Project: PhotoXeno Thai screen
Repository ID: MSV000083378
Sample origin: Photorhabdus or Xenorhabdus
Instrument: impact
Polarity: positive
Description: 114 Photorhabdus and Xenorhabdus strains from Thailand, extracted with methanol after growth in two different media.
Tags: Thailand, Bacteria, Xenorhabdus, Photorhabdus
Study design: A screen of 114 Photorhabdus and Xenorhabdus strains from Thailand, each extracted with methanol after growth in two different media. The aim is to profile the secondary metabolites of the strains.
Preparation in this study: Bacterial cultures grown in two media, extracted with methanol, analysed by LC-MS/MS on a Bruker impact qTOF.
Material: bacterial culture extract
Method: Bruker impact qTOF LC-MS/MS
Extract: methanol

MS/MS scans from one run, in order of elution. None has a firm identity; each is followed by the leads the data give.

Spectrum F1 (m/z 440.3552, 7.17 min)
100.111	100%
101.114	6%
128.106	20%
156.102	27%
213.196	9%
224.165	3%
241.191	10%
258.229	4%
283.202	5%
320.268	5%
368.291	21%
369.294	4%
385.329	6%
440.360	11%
Low-mass fragments fit 100.111 C6H14N+. Formula: undetermined. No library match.

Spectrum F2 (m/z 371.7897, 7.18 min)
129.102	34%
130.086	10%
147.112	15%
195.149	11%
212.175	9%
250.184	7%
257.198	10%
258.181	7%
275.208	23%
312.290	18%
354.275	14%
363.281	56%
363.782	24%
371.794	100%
Formula: undetermined. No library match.

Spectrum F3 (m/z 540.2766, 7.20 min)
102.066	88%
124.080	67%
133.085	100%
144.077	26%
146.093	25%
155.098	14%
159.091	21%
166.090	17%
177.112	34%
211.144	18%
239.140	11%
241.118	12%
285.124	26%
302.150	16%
Best ion formula, uncertain: C28H38N5O6+. This scan alone may not settle the call.
Fragment ions: 102.066 C3H8N3O+; 144.077 C5H10N3O2+; 159.091 C10H11N2+

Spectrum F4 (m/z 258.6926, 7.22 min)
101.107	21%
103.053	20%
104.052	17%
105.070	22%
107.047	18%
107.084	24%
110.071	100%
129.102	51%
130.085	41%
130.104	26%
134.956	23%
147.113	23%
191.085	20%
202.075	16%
Formula: undetermined. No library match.

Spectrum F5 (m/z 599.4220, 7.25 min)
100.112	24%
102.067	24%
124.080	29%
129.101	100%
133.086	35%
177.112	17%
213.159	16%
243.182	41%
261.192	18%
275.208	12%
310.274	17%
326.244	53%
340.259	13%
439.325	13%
Ion C33H55N6O4+, likely [M+H]+ of C33H54N6O4; structure open. Likely class: Carboxylic acids and derivatives. This scan alone may not settle the call.
Ranked candidates for C33H54N6O4 [M+H]+: 43% Rhabdopeptide I, CNC(C(=O)NC(C(=O)N(C)C(C(=O)N(C)C(C(=O)NCCc1c[nH]c2ccccc12)C(C)C)C(C)C)C(C)C)C(C)C; 57% other
Fragment ions: 100.112 C6H14N+; 102.067 C3H8N3O+; 213.159 C11H21N2O2+; 310.274 C19H36NO2+

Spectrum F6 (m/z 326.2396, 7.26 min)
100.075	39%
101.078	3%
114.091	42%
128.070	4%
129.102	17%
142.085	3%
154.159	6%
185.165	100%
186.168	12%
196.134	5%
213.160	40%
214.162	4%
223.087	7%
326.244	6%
Best ion formula, uncertain: C17H32N3O3+. May be an in-source fragment.
Fragment ions: 100.075 C5H10NO+; 114.091 C6H12NO+; 128.070 C6H10NO2+; 154.159 C10H20N+; 185.165 C10H21N2O+; 196.134 C11H18NO2+; 326.244 C17H32N3O3+ (precursor)

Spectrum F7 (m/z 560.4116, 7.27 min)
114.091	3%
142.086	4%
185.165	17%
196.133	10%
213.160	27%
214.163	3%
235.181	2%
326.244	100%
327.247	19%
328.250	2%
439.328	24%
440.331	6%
Tentatively CNC(C(=O)NC(C(=O)N(C)C(C(=O)N(C)C(C(=O)NCCc1ccccc1)C(C)C)C(C)C)C(C)C)C(C)C or a related isomer (C31H53N5O4, [M+H]+). Likely class: Carboxylic acids and derivatives.
Ranked candidates for C31H53N5O4 [M+H]+: 55% CNC(C(=O)NC(C(=O)N(C)C(C(=O)N(C)C(C(=O)NCCc1ccccc1)C(C)C)C(C)C)C(C)C)C(C)C; 4% CC(C)C(N)C(=O)N(C)C(C(=O)N(C)C(C(=O)N(C)C(C(=O)NCCc1ccccc1)C(C)C)C(C)C)C(C)C (in silico); 41% other
Fragment ions: 185.165 C10H21N2O+; 196.133 C11H18NO2+; 213.160 C11H21N2O2+

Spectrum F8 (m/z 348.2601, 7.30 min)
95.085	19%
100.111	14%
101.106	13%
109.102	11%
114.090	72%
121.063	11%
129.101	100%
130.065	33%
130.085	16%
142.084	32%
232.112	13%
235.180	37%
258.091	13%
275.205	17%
Low-mass fragments fit 109.102 C8H13+, 101.106 C5H13N2+, 100.111 C6H14N+. Formula: undetermined. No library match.

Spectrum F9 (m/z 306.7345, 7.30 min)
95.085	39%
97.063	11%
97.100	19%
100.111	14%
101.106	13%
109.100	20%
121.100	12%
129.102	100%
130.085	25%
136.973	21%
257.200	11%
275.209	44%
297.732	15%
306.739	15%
Low-mass fragments fit 101.106 C5H13N2+, 100.111 C6H14N+, 97.100 C7H13+. Formula: undetermined. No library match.

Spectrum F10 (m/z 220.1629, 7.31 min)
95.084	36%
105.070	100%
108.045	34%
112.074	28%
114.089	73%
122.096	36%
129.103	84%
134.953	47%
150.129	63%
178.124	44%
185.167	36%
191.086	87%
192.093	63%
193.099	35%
Formula: undetermined. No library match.

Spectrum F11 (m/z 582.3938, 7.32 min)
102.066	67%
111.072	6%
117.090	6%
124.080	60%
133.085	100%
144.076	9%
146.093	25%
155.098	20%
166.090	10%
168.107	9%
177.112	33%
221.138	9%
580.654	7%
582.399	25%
Tentatively CNC(C(=O)NC(C(=O)N(C)C(C(=O)N(C)C(C(=O)NCCc1ccccc1)C(C)C)C(C)C)C(C)C)C(C)C or a related isomer (C31H53N5O4, [M+Na]+). Likely class: Carboxylic acids and derivatives. This ion alone may not settle the call.
Fragment ions: 102.066 C3H8N3O+; 117.090 C6H13O2+; 582.399 C31H53N5NaO4+ (precursor)

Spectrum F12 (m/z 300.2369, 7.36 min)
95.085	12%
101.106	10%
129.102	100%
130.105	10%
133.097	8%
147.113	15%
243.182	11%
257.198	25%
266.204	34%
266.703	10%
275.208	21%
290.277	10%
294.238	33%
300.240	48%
Low-mass fragments fit 101.106 C5H13N2+. Formula: undetermined. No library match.

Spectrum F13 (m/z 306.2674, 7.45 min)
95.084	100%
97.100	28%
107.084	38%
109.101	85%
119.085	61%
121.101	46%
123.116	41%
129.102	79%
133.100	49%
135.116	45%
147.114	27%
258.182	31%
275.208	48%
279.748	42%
Low-mass fragments fit 97.100 C7H13+. Formula: undetermined. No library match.

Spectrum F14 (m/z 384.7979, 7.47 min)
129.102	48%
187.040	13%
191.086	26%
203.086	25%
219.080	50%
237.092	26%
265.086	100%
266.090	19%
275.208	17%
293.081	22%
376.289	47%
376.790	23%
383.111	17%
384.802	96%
Formula: undetermined. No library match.

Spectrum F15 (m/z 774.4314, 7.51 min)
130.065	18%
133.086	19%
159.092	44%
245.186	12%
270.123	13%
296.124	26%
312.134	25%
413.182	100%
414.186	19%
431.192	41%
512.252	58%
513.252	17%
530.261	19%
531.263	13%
Ion C38H60N7O10+, likely [M+H]+ of C38H59N7O10; structure open.
Fragment ions: 130.065 C9H8N+; 159.092 C10H11N2+; 530.261 C26H36N5O7+

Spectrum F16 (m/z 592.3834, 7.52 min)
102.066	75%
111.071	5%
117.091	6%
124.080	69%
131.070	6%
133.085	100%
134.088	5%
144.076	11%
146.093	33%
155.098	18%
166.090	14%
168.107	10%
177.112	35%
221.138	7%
Ion C31H54N5O4S+, likely [M+H]+ of C31H53N5O4S; structure open. This scan alone may not settle the call.
Fragment ions: 102.066 C3H8N3O+; 117.091 C6H13O2+; 131.070 C6H11O3+; 144.076 C5H10N3O2+; 166.090 C6H16NO2S+

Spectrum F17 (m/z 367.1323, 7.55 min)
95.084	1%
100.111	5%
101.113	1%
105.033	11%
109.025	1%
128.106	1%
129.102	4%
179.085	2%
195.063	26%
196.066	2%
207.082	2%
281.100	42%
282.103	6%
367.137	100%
Best ion formula, uncertain: C16H24NaO8+.
Fragment ions: 105.033 C7H5O+; 179.085 C14H11+; 207.082 C15H11O+; 367.137 C16H24NaO8+ (precursor)

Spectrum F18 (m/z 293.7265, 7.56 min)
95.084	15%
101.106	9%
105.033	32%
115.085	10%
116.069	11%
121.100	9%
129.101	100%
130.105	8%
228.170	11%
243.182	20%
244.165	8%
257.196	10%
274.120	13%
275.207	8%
Formula: undetermined. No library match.

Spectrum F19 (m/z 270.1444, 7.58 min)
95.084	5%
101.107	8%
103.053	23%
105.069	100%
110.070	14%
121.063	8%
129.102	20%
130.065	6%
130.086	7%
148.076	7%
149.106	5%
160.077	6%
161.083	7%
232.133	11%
Tentative formulas, best first: C12H20N3O4+ (91% of fragment height). If right, neutral C12H19N3O4, [M+H]+. Assuming C12H20N3O4+: peaks explained: 149.106 C9H13N2+, 148.076 C9H10NO+, 130.086 C6H12NO2+, 130.065 C9H8N+, 121.063 C8H9O+, 110.070 C5H8N3+, 105.069 C8H9+, 103.053 C8H7+, 101.107 C5H13N2+, 95.084 C7H11+. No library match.

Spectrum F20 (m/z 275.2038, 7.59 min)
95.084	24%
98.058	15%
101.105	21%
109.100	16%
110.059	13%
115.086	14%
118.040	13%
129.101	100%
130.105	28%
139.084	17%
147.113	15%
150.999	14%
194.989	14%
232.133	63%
Low-mass fragments fit 101.105 C5H13N2+. Formula: undetermined. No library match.

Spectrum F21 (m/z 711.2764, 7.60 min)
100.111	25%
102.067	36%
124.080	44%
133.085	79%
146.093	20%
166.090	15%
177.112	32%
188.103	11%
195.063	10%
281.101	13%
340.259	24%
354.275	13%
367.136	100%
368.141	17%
Best ion formula, uncertain: C32H48NaO16+.
Fragment ions: 133.085 C6H13O3+; 177.112 C8H17O4+

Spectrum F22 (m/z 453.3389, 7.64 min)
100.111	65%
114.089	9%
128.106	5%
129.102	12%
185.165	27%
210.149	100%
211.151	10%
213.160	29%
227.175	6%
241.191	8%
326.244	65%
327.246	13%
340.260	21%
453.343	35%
Best ion formula, uncertain: C24H45N4O4+.
Fragment ions: 100.111 C6H14N+; 128.106 C7H14NO+; 185.165 C10H21N2O+; 210.149 C12H20NO2+; 213.160 C11H21N2O2+; 227.175 C12H23N2O2+; 453.343 C24H45N4O4+ (precursor)

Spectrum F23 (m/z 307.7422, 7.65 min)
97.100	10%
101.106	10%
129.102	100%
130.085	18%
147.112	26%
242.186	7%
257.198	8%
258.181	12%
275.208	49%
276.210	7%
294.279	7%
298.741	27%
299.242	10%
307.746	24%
Low-mass fragments fit 101.106 C5H13N2+, 97.100 C7H13+. Formula: undetermined. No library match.

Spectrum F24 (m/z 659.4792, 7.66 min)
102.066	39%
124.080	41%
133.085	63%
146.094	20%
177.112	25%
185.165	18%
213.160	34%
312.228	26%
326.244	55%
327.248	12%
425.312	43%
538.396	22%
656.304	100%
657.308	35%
Ion C36H63N6O5+, likely [M+H]+ of C36H62N6O5; structure open. Likely class: Carboxylic acids and derivatives.
Ranked candidates for C36H62N6O5 [M+H]+: 7% Rhabdopeptide N, CNC(C(=O)NC(C(=O)N(C)C(C(=O)NC(C(=O)N(C)C(C(=O)NCCc1ccccc1)C(C)C)C(C)C)C(C)C)C(C)C)C(C)C; 4% Rhabdopeptide L, CNC(C(=O)NC(C(=O)NC(C(=O)N(C)C(C(=O)N(C)C(C(=O)NCCc1ccccc1)C(C)C)C(C)C)C(C)C)C(C)C)C(C)C; 89% other
Fragment ions: 102.066 C3H8N3O+; 185.165 C10H21N2O+; 213.160 C11H21N2O2+

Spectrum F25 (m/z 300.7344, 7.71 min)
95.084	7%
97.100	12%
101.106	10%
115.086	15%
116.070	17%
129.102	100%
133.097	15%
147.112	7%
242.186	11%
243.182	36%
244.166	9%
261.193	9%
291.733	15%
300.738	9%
Low-mass fragments fit 97.100 C7H13+. Formula: undetermined. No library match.

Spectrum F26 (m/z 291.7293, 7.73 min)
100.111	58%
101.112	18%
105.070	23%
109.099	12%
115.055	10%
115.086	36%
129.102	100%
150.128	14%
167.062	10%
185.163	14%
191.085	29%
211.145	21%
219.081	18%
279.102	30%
Formula: undetermined. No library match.

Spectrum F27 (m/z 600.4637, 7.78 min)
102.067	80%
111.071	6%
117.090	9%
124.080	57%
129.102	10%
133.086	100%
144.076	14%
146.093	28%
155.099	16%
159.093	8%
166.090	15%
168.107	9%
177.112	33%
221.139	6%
Tentatively Polidocanol, CCCCCCCCCCCCOCCOCCOCCOCCOCCOCCOCCOCCOCCO or a related isomer (C30H62O10, [M+NH4]+). Likely class: Organooxygen compounds.
Ranked candidates for C30H62O10 [M+NH4]+: 61% Polidocanol, CCCCCCCCCCCCOCCOCCOCCOCCOCCOCCOCCOCCOCCO; 6% CCCCCCCCCCCCC(O)COCCOCCOCCOCCOCCOCCOCCOCCO; 6% CCCCCCCOCCOCCOCCOCCOCCOCCOCCOCCOCCOCCCCC; 5% CCCCCCOCCOCCOCCOCCOCCOCCOCCOCCOCCOCCCCCC; 3% CCCCCCCCOCCOCCOCCOCCOCCOCCOCCOCCOCCOCCCC; 19% other
Fragment ions: 117.090 C6H13O2+; 133.086 C6H13O3+; 177.112 C8H17O4+; 221.139 C10H21O5+

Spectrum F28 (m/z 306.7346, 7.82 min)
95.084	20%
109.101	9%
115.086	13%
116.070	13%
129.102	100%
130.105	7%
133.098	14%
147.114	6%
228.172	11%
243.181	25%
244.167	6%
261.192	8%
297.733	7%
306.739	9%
Formula: undetermined. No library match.

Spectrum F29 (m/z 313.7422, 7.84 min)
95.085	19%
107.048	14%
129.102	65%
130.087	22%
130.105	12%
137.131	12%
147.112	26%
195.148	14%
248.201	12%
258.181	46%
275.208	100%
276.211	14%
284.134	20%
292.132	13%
Formula: undetermined. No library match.
